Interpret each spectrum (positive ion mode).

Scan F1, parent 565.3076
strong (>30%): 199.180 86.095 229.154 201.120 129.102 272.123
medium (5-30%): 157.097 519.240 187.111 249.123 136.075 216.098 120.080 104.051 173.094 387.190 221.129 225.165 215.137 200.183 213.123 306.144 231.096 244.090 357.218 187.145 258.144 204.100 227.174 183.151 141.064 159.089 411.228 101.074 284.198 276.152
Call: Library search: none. Formula: undetermined. Low-mass fragments fit 141.064 C6H9N2O2+, 136.075 C8H10NO+, 129.102 C6H13N2O+, 120.080 C8H10N+. Often a marker: 136.075 (tyrosine immonium), 120.080 (phenylalanine immonium); isomers are possible. Retention time: 1.9 min.

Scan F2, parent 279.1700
strong (>30%): 120.080 [C8H10N+]
medium (5-30%): 109.100 [C8H13+] 121.081 110.073 86.094 218.112 167.086 170.061 103.053 [C8H7+] 159.091 [C10H11N2+] 218.149 219.063 220.083 214.128 122.097 203.131 212.077 260.164 268.091 131.080 [C5H11N2O2+] 155.077 157.096 [C7H13N2O2+] 267.069 119.071 134.057 143.068 181.093 190.079 215.066 222.079 91.050 [C2H7N2O2+] 195.156 197.992 215.156 254.034 272.186
Call: [M+H]+ of C15H22N2O3; a weak lead is Phenylalanylisoleucine, CCC(C)C(NC(=O)C(N)Cc1ccccc1)C(=O)O or something close to it. Likely class: Carboxylic acids and derivatives. Retention time: 2.0 min.

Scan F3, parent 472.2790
strong (>30%): 206.116 [C12H16NO2+] 236.128 [C13H18NO3+] 472.277 [C26H38N3O5+ (precursor)]
medium (5-30%): 237.131 205.131 137.061 455.252 [C26H35N2O5+ (NH3 lost)] 235.144 [C13H19N2O2+] 107.049 [C7H7O+] 207.121 276.207 [C18H28O2+•] 136.073 294.218 [C18H30O3+•] 277.190 [C16H25N2O2+] 250.140 306.217 [C17H28N3O2+] 229.153 [C11H21N2O3+] 179.069 [C10H11O3+] 234.149 215.137 307.194 243.131 171.113 130.085 [C6H12NO2+] 120.081 [C8H10N+] 197.126 242.150 223.144 [C12H19N2O2+] 220.132 [C13H18NO2+] 143.119 149.059 [C9H9O2+] 110.071 [C5H8N3+] 213.125 229.120 324.225 [C17H30N3O3+] 198.107 [C5H16N3O5+]
Call: Ion formula probably C26H38N3O5+. Retention time: 2.0 min.
Chance of each structure for C26H37N3O5 [M+H]+: COc1cc(CCC(=O)NCCCN(CCCCN)C(=O)CCc2ccc(O)cc2)ccc1O (in silico) (7%); COc1cc(CCC(=O)NCCCCNCCCNC(=O)CCc2ccc(O)cc2)ccc1O (in silico) (3%); none of these (90%)

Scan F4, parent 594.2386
strong (>30%): 478.261 335.236 [C24H31O+] 460.250 [C22H38NO9+] 353.247 [C24H33O2+] 208.064 126.021 [C2H8NO3S+]
medium (5-30%): 479.263 336.239 227.143 317.225 [C24H29+] 461.253 229.156 [C16H21O+] 253.158 [C18H21O+] 354.248 243.173 [C17H23O+] 462.263 337.250 [C24H33O+] 225.162 [C17H21+] 480.265 199.148 211.147 [C16H19+] 133.100 [C10H13+] 295.205 [C21H27O+] 378.170 [C20H28NO4S+] 248.094 [C10H18NO4S+] 235.146 209.132 283.205 [C20H27O+] 159.115 352.158 197.131 [C15H17+]
weak (<5%): 318.227 463.268 496.272 [C26H42NO6S+ (H2O4S lost)] 241.159 215.143 [C15H19O+]
Call: Ion C26H44NO10S2+, likely [M+H]+ of C26H43NO10S2; structure open. Retention time: 2.0 min.
Chance of each structure for C26H43NO10S2 [M+H]+: CC(CCC(=O)NCCS(=O)(=O)O)C1CCC2C3C(=O)CC4CC(OS(=O)(=O)O)CCC4(C)C3CC(O)C12C (in silico) (4%); CC(CCC(=O)NCCS(=O)(=O)O)C1CCC2C3C(OS(=O)(=O)O)CC4CC(=O)CCC4(C)C3CC(O)C12C (in silico) (3%); CC(CCC(=O)NCCS(=O)(=O)O)C1CCC2C3C(O)CC4CC(=O)CCC4(C)C3CC(OS(=O)(=O)O)C12C (in silico) (3%); none of these (90%)

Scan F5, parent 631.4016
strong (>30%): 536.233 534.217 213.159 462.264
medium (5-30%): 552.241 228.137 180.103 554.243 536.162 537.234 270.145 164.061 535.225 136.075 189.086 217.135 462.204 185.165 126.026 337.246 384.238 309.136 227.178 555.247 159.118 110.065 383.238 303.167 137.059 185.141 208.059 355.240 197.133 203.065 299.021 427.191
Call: Ion formula probably C29H55N6O9+. This scan alone may not settle the call. Retention time: 2.1 min.

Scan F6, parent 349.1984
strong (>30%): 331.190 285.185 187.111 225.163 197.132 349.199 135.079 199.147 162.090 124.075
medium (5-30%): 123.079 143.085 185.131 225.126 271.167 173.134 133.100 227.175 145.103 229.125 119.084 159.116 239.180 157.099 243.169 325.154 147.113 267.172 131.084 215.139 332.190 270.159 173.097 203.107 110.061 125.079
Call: Composition C20H29O5+; not identified further. This scan alone may not settle the call. Retention time: 2.2 min.

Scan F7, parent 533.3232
strong (>30%): 126.021 [C2H8NO3S+] 462.264 [C26H40NO4S+ (H9NO3 lost)] 337.251 480.273 [C26H42NO5S+ (2 H2O + NH3 lost)] 161.130 208.062 [C7H14NO4S+] 180.100 [C10H14NO2+]
medium (5-30%): 463.267 173.132 [C13H17+] 213.162 [C16H21+] 460.249 199.147 [C15H19+] 478.268 355.262 [C24H35O2+] 335.236 319.241 227.146 [C13H23OS+] 159.117 [C12H15+] 197.132 [C15H17+] 241.156 320.244 [C19H32N2O2+•] 211.146 325.247 [C18H33N2O3+] 107.085 [C8H11+] 147.115 [C11H15+] 185.133 300.124 [C14H22NO4S+] 227.180 244.175 353.242 [C19H33N2O4+] 145.101 [C11H13+] 93.069 [C7H9+] 127.022 177.123 [C7H17N2O3+] 496.268 151.112
Call: [M+NH4]+ of C26H45NO7S; probably Taurocholic acid, CC(CCC(=O)NCCS(=O)(=O)O)C1CCC2C3C(O)CC4CC(O)CCC4(C)C3CC(O)C12C or a near isomer. Likely class: Steroids and steroid derivatives. Retention time: 2.2 min.
Chance of each structure for C26H45NO7S [M+NH4]+: taurohyocholic acid, CC(CCC(=O)NCCS(=O)(=O)O)C1CCC2C3C(O)C(O)C4CC(O)CCC4(C)C3CCC12C (25%); CC(CCC(=O)NCCS(=O)(=O)O)C1CCC2C3(O)CCC4CC(O)CCC4(C)C3CC(O)C12C (13%); Taurocholic acid, CC(CCC(=O)NCCS(=O)(=O)O)C1CCC2C3C(O)CC4CC(O)CCC4(C)C3CC(O)C12C (7%); CC(CCC(=O)NCCS(=O)(=O)O)C1CCC2C3C(O)CC4CC(O)CCC4(C)C3(O)CCC12C (5%); CC(CCC(=O)NCCS(=O)(=O)O)C1CCC2(O)C3C(O)CC4CC(O)CCC4(C)C3CCC12C (4%); none of these (46%)

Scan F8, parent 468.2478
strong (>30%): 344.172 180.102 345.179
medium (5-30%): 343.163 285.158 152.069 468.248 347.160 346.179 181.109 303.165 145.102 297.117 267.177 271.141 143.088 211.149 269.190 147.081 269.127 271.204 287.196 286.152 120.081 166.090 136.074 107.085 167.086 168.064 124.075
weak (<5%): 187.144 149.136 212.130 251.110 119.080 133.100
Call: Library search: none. Formula: undetermined. Low-mass fragments fit 120.081 C8H10N+, 107.085 C8H11+. Retention time: 2.2 min.

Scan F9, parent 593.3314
strong (>30%): 343.165 [C22H21N3O+•] 344.171 [C19H24N2O4+•]
medium (5-30%): 593.332 [C33H45N4O6+ (precursor)] 468.248 [C26H34N3O5+] 345.175 591.316 469.254 466.232 467.238
weak (<5%): 462.267 470.259 337.253 346.179 285.158 126.022
Call: Ion C33H45N4O6+, likely [M+H]+ of C33H44N4O6; structure open. Retention time: 2.2 min.
Chance of each structure for C33H44N4O6 [M+H]+: CCC1=C(C)C(=O)NC1CC1=NC(=Cc2[nH]c(CC3NC(=O)C(CC)C3C)c(C)c2CCC(=O)O)C(CCC(=O)O)=C1C (in silico) (12%); CCC=C(C)C(Cc1[nH]c(C=C2N=C(CC3NC(=O)C(C)=C3CC)C(C)=C2CCC(=O)O)c(CCC(=O)O)c1C)NC=O (4%); none of these (84%)

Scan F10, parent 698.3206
strong (>30%): 450.168 [C21H28N3O6S+] 698.320 [C35H48N5O8S+ (precursor)]
medium (5-30%): 573.239 [C33H37N2O5S+] 451.176 574.242 180.103 575.246 301.151 452.169 [C25H26NO7+] 408.158 303.170 [C17H23N2O3+]
weak (<5%): 325.154 315.202 284.151 576.252 283.142 410.178 120.077 215.143 556.233 302.160 406.178 213.161 571.226 333.201 285.158 453.170 463.271 545.209 211.144 390.202 437.154 271.127 271.149 257.162 129.104
Call: Ion C35H48N5O8S+, likely [M+H]+ of C35H47N5O8S; structure open. Retention time: 2.2 min.
Chance of each structure for C35H47N5O8S [M+H]+: C=CC1=C(C)C(Cc2[nH]c(Cc3[nH]c(CC4NC(=O)C(CC)=C4C)c(C)c3CCC(=O)O)c(CCC(=O)NCCS(=O)(=O)O)c2C)NC1=O (in silico) (15%); none of these (85%)

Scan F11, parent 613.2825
strong (>30%): 462.266 337.251 463.267
medium (5-30%): 343.164 126.022 [C2H8NO3S+] 480.275 [C22H42NO10+] 227.144 [C13H23OS+] 344.169 338.252 319.240 208.066 536.235 481.279 [C23H45O8S+] 211.145 464.270 498.287 [C23H48NO6S2+] 136.075 [C8H10NO+] 468.239 [C24H38NO6S+] 345.179 227.175 [C12H23N2O2+]
weak (<5%): 199.148 159.118 [C9H19S+] 213.163 [C16H21+] 284.198 467.234 499.294 309.254 470.260 591.320 593.330 145.100 239.179 180.101 217.118 185.131 175.111
Call: [M+NH4]+ of C26H45NO10S2; a weak lead is 3-Sulfocholyltaurine, CC(CCC(=O)NCCS(=O)(=O)O)C1CCC2C3C(O)CC4CC(OS(=O)(=O)O)CCC4(C)C3CC(O)C12C or something close to it. Likely class: Steroids and steroid derivatives. Retention time: 2.2 min.
Chance of each structure for C26H45NO10S2 [M+NH4]+: 3-Sulfocholyltaurine, CC(CCC(=O)NCCS(=O)(=O)O)C1CCC2C3C(O)CC4CC(OS(=O)(=O)O)CCC4(C)C3CC(O)C12C (27%); CC(CCC(=O)NCCS(=O)(=O)O)C1CCC2C3C(OS(=O)(=O)O)CC4CC(O)CCC4(C)C3CC(O)C12C (14%); CC(CCC(=O)NCCS(=O)(=O)O)C1CCC2C3C(O)CC4CC(O)CCC4(C)C3CC(OS(=O)(=O)O)C12C (in silico) (3%); none of these (56%)

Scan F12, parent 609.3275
strong (>30%): 180.101 [C10H14NO2+]
medium (5-30%): 303.169 [C17H23N2O3+] 181.105 304.172 182.080 [C9H12NO3+] 124.075 [C7H10NO+]
weak (<5%): 164.071 484.242 317.148 287.136 138.088 347.160 318.147 361.176 482.229 288.143
Call: Ion C33H45N4O7+, likely [M+H]+ of C33H44N4O7; structure open. Likely class: Tetrapyrroles and derivatives. Retention time: 2.3 min.
Chance of each structure for C33H44N4O7 [M+H]+: CCC1=C(C)C(Cc2[nH]c(Cc3[nH]c(CC4NC(=O)C(C)=C4CCO)c(C)c3CCC(=O)O)c(CCC(=O)O)c2C)NC1=O (30%); CC=C1C(=O)NC(Cc2[nH]c(Cc3[nH]c(=CC4NC(=O)C(C)C4CC)c(=CO)c3CCC(=O)O)c(CCC(=O)O)c2C)C1C (4%); CCC1C(=O)NC(Cc2[nH]c(Cc3[nH]c(C=C4NC(=O)C(C)C4CC)c(C)c3CCC(=O)O)c(CCC(=O)O)c2C)C1=CO (4%); none of these (62%)

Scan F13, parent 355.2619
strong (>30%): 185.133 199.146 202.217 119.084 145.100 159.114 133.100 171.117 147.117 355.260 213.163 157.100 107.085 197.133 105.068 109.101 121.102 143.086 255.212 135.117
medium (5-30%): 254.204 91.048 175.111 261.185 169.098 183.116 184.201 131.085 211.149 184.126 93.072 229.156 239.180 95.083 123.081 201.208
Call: Composition C24H35O2+; not identified further. May be an in-source fragment. Retention time: 2.3 min.

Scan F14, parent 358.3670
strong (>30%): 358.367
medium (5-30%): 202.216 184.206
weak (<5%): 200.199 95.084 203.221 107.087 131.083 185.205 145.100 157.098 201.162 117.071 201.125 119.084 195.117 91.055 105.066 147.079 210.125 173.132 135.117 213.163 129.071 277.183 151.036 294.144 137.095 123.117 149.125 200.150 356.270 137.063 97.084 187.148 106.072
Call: Ion formula probably C22H48NO2+. Retention time: 2.4 min.

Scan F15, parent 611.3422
strong (>30%): 180.102 [C10H14NO2+]
medium (5-30%): 303.169 [C17H23N2O3+] 181.105 301.152 [C17H21N2O3+] 343.163 [C19H23N2O4+] 319.164 [C17H23N2O4+] 344.172
weak (<5%): 361.174 [C19H25N2O5+] 468.249 486.257 304.172 166.086 484.241 360.162 321.180 302.159 148.075 124.077 359.157 138.091 465.219 345.178 347.154 346.181 320.168 167.091 483.232 138.051 164.070 609.330 482.231 126.088 348.165 467.233 204.084 470.260
Call: Ion formula probably C33H47N4O7+. Retention time: 2.4 min.
Chance of each structure for C33H46N4O7 [M+H]+: CCC1C(C=C2NC(Cc3[nH]c(CC4NC(=O)C(C(C)O)=C4C)c(C)c3CCC(=O)O)=C(CCC(=O)O)C2C)NC(=O)C1C (6%); CC=C1C(O)NC(Cc2[nH]c(C=c3[nH]c(=C(O)C4NC(=O)C(C)C4CC)c(C)c3CCC(=O)O)c(CCC(=O)O)c2C)C1C (5%); CCC1=C(C)C(Cc2[nH]c(Cc3[nH]c(CC4NC(O)C(C)C4CC)c(C)c3CCC(=O)O)c(CCC(=O)O)c2CO)=NC1=O (3%); none of these (86%)

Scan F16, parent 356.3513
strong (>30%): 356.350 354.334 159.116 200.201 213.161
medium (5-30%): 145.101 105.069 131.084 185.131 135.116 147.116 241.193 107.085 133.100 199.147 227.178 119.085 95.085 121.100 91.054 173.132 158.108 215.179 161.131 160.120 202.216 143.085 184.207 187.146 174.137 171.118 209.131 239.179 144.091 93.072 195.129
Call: Ion formula probably C22H46NO2+. Retention time: 2.4 min.

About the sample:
Organism: Mus musculus
Mass spectrometer: impact
Study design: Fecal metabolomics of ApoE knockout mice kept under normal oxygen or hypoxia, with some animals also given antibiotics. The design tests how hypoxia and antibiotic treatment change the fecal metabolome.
Genotype: ApoE knockout
Material: feces
Dataset: ApoE-Knockout Mice Hypoxia Antibiotics
MassIVE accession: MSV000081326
